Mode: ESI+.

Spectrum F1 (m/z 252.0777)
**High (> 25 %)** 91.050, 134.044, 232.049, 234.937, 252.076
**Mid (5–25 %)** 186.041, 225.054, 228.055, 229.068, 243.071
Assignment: Unassigned. Elutes at 109 s.

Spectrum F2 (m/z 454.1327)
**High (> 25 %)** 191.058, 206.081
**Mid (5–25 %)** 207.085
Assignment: Tentative composition C20H24NO11+. Elutes at 143 s.
Peaks: 206.081 = C11H12NO3+

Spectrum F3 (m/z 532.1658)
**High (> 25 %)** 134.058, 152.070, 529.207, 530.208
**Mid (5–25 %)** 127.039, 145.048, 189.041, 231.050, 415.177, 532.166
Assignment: Tentative composition C22H30NO14+. Elutes at 167 s.
Peaks: 532.166 = C22H30NO14+ (precursor); 231.050 = C9H11O7+; 189.041 = C7H9O6+; 152.070 = C8H10NO2+; 145.048 = C6H9O4+; 127.039 = C6H7O3+

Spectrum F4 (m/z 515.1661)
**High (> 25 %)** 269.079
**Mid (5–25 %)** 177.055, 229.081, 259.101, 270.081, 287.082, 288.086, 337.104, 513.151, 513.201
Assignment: Tentative composition C28H28NaO8+. A better scan would help confirm this. Elutes at 192 s.
Peaks: 229.081 = C12H14NaO3+; 177.055 = C10H9O3+

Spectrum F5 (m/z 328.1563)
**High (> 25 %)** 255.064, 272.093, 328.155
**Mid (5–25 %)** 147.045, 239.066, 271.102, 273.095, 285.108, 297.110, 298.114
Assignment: Tentative composition C19H22NO4+. A better scan would help confirm this. Elutes at 245 s.
Peaks: 328.155 = C19H22NO4+ (precursor); 297.110 = C18H17O4+; 272.093 = C15H14NO4+; 255.064 = C15H11O4+; 147.045 = C9H7O2+

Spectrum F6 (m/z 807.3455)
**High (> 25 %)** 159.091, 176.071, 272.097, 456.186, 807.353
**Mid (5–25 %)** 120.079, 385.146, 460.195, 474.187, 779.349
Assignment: Mass differences fit CO to 779.349. Elutes at 299 s.

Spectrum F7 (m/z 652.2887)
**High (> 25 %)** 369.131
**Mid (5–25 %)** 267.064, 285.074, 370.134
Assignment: Tentative formulas, best first: C39H42NO8+ 0.16. Elutes at 351 s.

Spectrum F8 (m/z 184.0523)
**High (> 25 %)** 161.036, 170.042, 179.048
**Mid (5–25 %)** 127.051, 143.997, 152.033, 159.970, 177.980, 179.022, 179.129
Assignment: No confident match or formula. Elutes at 390 s.

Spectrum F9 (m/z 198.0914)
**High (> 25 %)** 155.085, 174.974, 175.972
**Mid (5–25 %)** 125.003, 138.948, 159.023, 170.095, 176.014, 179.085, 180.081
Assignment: Tentative composition C13H12NO+. Some main peaks are unassigned, so the spectrum may be mixed. Elutes at 431 s.

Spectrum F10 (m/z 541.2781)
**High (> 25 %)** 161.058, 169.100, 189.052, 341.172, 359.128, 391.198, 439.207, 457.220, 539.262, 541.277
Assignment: Unknown. Elutes at 448 s.

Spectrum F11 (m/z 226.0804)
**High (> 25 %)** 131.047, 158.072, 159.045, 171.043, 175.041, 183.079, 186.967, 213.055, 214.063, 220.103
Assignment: Not annotated. Elutes at 452 s.

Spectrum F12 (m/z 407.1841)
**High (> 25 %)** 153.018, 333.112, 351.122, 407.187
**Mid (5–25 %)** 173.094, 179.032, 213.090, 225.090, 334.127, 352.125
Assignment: [M+H]+ of C25H26O5; a weak lead is Sigmoidin E, CC(C)=CCc1cc(C2CC(=O)c3c(O)cc(O)cc3O2)cc2c1OC(C)(C)C=C2 or something close to it. Elutes at 458 s.
Peaks: 407.187 = C25H27O5+ (precursor); 351.122 = C21H19O5+; 333.112 = C21H17O4+; 225.090 = C15H13O2+; 213.090 = C14H13O2+; 153.018 = C7H5O4+
Ranked candidates for C25H26O5 [M+H]+: Sigmoidin E, CC(C)=CCc1cc(C2CC(=O)c3c(O)cc(O)cc3O2)cc2c1OC(C)(C)C=C2: 32%; not listed: 68%

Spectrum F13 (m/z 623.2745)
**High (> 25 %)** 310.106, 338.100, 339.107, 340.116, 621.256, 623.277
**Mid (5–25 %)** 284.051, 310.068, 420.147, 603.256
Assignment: Tentative formulas, best first: C37H39N2O7+ 0.20. Elutes at 505 s.

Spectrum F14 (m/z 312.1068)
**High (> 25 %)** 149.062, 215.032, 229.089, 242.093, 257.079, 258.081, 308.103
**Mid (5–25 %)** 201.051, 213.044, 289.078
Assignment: Unknown. Elutes at 506 s.

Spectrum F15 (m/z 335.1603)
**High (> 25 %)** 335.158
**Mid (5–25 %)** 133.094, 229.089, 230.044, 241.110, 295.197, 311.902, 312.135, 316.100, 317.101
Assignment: The ion is C20H24NaO3+. Another ion of the same compound would help confirm this. Elutes at 514 s.

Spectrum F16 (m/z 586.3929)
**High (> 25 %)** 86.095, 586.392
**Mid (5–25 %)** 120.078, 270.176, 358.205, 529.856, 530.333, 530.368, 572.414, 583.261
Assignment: Mass differences fit C4H8 to 530.333. Small ions: 86.095 C5H12N+. Commonly read as 86.095 (leucine or isoleucine immonium), though other structures fit. Elutes at 599 s.

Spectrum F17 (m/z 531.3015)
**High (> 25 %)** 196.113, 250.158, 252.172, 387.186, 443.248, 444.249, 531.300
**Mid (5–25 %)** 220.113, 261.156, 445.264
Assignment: Tentative formulas, best first: C24H43N4O9+ 0.15. Elutes at 602 s.

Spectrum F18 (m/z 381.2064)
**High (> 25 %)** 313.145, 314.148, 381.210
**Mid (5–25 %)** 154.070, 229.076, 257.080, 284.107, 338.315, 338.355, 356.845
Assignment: Tentative composition C24H29O4+. A better scan would help confirm this. Some main peaks are unassigned, so the spectrum may be mixed. Elutes at 680 s.

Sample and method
Organism: Citrus sinensis
Instrument: maXis 4G
Preparation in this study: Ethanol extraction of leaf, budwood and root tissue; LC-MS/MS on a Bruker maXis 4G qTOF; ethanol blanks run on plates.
This injection: extract: ethanol; strain: Valencia scion; disease rating: 3.5; material: Roots; genotype: rootstock Swingle; setting: orchard grove
Project: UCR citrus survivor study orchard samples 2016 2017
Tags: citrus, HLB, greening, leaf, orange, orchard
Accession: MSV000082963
